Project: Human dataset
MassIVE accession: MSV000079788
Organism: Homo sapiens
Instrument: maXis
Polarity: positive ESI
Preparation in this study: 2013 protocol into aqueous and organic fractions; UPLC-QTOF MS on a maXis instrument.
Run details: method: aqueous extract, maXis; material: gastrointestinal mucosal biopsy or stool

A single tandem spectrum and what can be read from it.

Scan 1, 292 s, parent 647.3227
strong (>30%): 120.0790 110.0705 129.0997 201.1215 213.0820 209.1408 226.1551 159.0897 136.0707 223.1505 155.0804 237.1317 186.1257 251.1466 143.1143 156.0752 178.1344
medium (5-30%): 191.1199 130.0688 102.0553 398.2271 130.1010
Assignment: By mass alone: 102.0553 C4H8NO2+.
